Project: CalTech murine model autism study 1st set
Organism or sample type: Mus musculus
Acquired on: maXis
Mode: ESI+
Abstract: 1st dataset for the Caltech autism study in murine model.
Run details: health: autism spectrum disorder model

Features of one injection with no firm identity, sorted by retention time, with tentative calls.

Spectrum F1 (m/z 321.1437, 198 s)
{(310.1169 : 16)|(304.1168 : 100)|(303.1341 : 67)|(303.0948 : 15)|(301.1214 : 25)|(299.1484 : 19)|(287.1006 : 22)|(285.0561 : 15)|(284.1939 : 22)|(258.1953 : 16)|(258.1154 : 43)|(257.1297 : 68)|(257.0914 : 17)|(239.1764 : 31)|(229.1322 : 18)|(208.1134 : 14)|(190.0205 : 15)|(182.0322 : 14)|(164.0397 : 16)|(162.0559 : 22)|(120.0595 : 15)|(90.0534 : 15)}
Likely formula C16H20N2O5 ([M+H]+, ion C16H21N2O5+).

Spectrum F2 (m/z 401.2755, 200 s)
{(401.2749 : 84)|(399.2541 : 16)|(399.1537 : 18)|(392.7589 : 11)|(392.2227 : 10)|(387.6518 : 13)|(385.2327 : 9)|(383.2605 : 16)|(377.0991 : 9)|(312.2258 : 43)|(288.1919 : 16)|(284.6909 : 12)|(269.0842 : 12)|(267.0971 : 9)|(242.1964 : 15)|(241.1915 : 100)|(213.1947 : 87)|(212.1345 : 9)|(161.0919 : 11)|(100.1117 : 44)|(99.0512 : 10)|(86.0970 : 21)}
Best ion formula, uncertain: C19H37N4O5+. (p = 0.57).
Fragment ions: 86.0970: C5H12N+ | 100.1117: C6H14N+ | 161.0919: C6H13N2O3+ | 213.1947: C12H25N2O+ | 288.1919: C13H26N3O4+ | 312.2258: C16H30N3O3+ (loss of C3H7NO2) | 401.2749: precursor

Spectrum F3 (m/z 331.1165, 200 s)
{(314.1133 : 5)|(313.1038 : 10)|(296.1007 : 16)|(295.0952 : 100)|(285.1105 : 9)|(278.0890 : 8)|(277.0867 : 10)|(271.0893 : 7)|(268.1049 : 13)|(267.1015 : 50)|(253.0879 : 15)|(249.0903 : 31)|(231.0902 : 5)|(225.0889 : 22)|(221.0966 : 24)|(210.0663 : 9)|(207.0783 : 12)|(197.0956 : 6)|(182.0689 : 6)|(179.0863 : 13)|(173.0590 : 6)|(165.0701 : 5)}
Best ion formula, uncertain: C18H19O6+. This ion alone may not settle the call. (p = 0.87).
Fragment ions: 165.0701: C13H9+ | 173.0590: C11H9O2+ | 197.0956: C14H13O+ | 249.0903: C17H13O2+ (loss of CH6O4) | 267.1015: C17H15O3+ (loss of CH2O2 + H2O) | 285.1105: C17H17O4+ (loss of CH2O2) | 295.0952: C18H15O4+ (loss of 2 H2O)

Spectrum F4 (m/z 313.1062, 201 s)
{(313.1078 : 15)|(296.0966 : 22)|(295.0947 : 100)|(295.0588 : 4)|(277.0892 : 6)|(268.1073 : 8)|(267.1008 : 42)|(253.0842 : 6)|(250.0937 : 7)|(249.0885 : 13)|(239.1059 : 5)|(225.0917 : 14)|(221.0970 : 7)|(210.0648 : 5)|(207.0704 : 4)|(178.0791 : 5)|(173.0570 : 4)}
Likely formula C18H16O5 ([M+H]+, ion C18H17O5+). This scan alone may not settle the call. (p = 0.81).
Fragment ions: 239.1059: C16H15O2+ (loss of C2H2O3) | 253.0842: C16H13O3+ (loss of C2H4O2) | 267.1008: C17H15O3+ (loss of CH2O2) | 295.0947: C18H15O4+ (loss of H2O) | 313.1078: precursor

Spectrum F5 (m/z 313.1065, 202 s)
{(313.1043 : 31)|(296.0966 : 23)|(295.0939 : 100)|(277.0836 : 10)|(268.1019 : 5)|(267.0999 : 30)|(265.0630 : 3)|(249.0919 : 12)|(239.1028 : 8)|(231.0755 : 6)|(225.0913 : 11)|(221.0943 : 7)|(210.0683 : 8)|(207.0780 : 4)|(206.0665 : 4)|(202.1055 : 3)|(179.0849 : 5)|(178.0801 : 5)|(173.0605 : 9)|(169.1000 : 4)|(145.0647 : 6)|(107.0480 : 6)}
Best ion formula, uncertain: C18H17O5+. Possibly formed in the source.

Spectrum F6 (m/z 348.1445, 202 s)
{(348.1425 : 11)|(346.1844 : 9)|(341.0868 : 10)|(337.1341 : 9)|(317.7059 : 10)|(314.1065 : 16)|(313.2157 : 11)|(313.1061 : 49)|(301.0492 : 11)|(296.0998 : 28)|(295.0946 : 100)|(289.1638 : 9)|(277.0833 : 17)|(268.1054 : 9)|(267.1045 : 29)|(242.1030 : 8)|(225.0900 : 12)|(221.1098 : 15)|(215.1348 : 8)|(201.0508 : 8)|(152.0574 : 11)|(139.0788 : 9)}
Best ion formula, uncertain: C18H22NO6+. (p = 0.57).
Fragment ions: 225.0900: C15H13O2+ | 295.0946: C18H15O4+ (loss of 2 H2O + NH3) | 313.1061: C18H17O5+ (loss of H2O + NH3) | 348.1425: precursor

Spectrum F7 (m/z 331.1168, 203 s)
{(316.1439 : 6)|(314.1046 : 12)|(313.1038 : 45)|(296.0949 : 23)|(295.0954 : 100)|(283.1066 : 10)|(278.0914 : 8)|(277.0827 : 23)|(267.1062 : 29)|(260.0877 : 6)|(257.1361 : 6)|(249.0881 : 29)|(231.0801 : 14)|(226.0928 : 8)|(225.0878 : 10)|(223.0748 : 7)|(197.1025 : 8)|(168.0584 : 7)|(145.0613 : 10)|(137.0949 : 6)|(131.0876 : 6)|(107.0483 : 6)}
Likely formula C18H18O6 ([M+H]+, ion C18H19O6+).

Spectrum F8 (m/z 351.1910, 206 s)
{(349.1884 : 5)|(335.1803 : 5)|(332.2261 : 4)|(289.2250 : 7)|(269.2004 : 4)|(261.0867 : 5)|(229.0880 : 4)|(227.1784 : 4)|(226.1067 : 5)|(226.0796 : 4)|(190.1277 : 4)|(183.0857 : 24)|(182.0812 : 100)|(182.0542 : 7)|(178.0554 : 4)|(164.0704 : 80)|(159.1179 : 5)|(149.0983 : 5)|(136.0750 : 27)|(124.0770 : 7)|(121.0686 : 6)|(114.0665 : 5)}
Likely formula C18H26N2O5 ([M+H]+, ion C18H27N2O5+). This scan alone may not settle the call. (p = 0.75).
Fragment ions: 136.0750: C8H10NO+ | 164.0704: C9H10NO2+ | 182.0812: C9H12NO3+ | 226.1067: C11H16NO4+ | 227.1784: C17H23+

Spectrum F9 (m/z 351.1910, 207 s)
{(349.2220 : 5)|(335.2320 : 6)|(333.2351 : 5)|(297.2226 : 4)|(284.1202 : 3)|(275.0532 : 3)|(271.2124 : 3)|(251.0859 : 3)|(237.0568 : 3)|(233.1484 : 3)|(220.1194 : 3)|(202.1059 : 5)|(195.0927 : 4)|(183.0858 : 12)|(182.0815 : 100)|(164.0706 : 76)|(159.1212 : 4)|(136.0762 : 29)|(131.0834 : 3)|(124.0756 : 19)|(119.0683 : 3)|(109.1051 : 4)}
Likely formula C18H26N2O5 ([M+H]+, ion C18H27N2O5+). This scan alone may not settle the call. (p = 0.75).
Fragment ions: 124.0756: C7H10NO+ | 136.0762: C8H10NO+ | 164.0706: C9H10NO2+ | 182.0815: C9H12NO3+ | 202.1059: C9H16NO4+

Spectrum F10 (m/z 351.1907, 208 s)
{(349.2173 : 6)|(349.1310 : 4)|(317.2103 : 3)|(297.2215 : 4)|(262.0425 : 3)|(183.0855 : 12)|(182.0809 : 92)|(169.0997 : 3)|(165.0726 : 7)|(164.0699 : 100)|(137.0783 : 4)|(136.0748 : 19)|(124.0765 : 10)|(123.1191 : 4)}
Likely formula C18H26N2O5 ([M+H]+, ion C18H27N2O5+). This scan alone may not settle the call. (p = 0.75).
Fragment ions: 136.0748: C8H10NO+ | 164.0699: C9H10NO2+ | 182.0809: C9H12NO3+

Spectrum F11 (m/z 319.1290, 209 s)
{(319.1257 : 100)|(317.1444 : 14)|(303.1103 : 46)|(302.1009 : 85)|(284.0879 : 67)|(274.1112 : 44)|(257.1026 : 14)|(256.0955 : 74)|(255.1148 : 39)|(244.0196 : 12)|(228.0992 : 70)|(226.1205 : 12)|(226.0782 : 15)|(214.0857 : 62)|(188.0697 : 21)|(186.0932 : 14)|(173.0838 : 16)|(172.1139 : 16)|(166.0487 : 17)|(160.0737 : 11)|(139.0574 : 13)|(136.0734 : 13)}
Formula candidates: C16H19N2O5+ (score 0.68, explains 53%). If right, neutral C16H18N2O5, [M+H]+. Assuming C16H19N2O5+: fragment formulas: 302.1009 C16H16NO5+, 256.0955 C15H14NO3+, 214.0857 C13H12NO2+, 188.0697 C11H10NO2+, 166.0487 C8H8NO3+.

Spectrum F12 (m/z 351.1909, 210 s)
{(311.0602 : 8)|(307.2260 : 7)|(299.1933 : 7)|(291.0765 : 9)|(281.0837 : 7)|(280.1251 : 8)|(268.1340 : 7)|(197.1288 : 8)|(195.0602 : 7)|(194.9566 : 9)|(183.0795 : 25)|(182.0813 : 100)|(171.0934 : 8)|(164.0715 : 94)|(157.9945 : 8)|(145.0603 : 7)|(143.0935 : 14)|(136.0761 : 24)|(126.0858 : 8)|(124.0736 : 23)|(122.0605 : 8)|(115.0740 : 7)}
Best ion formula, uncertain: C18H27N2O5+. (p = 0.67).
Fragment ions: 115.0740: C6H11O2+ | 122.0605: C7H8NO+ | 136.0761: C8H10NO+ | 145.0603: C5H9N2O3+ | 182.0813: C9H12NO3+ | 183.0795: C13H11O+ | 197.1288: C10H17N2O2+

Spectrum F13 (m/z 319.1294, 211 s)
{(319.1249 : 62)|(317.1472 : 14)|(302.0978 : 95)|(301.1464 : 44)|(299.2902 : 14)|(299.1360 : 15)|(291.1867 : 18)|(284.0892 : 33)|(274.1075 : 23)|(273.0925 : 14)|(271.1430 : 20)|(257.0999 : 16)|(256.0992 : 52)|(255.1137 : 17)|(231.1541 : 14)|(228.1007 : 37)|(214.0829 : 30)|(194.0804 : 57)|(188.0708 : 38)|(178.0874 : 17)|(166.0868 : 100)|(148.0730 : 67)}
Mass differences fit CH3NO to 274.1075, CH2O2 + H2O to 255.1137.

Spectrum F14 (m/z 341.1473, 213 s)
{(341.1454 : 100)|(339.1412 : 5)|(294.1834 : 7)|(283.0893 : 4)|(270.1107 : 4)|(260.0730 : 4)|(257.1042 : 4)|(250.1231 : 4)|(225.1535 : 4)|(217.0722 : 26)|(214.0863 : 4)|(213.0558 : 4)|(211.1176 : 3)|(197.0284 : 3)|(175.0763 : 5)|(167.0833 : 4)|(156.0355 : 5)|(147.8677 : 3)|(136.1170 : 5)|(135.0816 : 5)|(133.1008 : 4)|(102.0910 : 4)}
Composition C17H22N2NaO4+; not identified further. This ion alone may not settle the call.

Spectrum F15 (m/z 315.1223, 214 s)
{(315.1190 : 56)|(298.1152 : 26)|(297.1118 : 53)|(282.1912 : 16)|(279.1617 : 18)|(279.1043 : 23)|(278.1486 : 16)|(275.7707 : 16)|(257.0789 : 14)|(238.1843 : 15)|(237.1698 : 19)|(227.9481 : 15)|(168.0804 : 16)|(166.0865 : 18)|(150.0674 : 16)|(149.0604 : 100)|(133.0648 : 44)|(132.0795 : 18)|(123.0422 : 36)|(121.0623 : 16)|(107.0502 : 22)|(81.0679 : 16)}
Mass differences fit H2O to 297.1118. By mass alone: 166.0865 C9H12NO2+.

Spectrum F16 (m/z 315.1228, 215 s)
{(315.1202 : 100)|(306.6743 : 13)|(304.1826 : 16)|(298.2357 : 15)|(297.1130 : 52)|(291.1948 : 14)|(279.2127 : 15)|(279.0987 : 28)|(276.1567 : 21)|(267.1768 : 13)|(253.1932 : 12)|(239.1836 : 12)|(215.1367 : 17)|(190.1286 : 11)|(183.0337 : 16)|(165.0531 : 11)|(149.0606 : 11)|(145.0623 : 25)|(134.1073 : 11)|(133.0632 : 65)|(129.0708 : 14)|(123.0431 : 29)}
Mass differences fit H2O to 297.1130.

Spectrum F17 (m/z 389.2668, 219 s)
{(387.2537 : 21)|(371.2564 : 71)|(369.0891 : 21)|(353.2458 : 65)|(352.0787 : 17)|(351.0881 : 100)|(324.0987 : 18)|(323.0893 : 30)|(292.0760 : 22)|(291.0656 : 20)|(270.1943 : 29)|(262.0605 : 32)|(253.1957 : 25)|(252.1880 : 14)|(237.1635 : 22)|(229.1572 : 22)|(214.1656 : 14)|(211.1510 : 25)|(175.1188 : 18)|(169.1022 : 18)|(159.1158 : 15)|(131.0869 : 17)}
Best ion formula, uncertain: C24H37O4+. Much of the strong signal is not assigned to this ion.

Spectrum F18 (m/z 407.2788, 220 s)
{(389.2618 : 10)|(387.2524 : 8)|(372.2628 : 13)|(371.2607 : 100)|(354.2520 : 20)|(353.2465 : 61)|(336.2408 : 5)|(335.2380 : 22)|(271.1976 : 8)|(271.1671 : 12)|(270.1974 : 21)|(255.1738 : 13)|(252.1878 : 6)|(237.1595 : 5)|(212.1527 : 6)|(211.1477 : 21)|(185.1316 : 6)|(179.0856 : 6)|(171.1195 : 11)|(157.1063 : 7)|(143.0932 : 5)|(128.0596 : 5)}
Likely formula C24H38O5 ([M+H]+, ion C24H39O5+).

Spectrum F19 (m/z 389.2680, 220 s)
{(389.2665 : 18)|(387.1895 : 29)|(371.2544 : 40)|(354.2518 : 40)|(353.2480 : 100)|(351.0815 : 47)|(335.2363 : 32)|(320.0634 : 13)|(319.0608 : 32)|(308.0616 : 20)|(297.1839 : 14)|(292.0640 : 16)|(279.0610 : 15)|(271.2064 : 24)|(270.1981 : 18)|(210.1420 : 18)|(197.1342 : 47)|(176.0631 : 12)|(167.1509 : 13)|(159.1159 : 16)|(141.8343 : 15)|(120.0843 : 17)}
Likely formula C24H36O4 ([M+H]+, ion C24H37O4+). Much of the strong signal is not assigned to this ion.

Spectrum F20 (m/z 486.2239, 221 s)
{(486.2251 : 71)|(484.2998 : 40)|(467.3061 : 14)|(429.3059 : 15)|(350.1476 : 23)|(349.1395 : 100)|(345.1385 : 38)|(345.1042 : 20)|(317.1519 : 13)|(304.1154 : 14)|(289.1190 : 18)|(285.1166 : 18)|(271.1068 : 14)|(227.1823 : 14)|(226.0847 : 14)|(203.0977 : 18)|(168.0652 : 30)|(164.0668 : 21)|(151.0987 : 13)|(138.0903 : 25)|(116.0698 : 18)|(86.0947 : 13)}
By mass alone: 168.0652 C8H10NO3+, 116.0698 C5H10NO2+.

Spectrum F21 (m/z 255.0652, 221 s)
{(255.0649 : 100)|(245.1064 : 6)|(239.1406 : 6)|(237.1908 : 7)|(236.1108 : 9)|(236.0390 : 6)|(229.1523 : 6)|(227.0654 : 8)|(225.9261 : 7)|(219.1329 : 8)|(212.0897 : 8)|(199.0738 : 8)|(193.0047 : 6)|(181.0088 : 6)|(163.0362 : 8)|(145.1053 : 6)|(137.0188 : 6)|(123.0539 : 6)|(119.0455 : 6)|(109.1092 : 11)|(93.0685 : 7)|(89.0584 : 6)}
Best ion formula, uncertain: C15H11O4+.

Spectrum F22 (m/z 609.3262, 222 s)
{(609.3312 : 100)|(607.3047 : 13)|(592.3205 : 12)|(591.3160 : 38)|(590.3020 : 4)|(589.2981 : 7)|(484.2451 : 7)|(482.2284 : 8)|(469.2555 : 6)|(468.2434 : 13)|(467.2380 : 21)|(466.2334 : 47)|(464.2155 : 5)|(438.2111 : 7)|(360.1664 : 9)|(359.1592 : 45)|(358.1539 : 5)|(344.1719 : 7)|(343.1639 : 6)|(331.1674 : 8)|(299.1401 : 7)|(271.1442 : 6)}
Mass differences fit H2O to 591.3160.
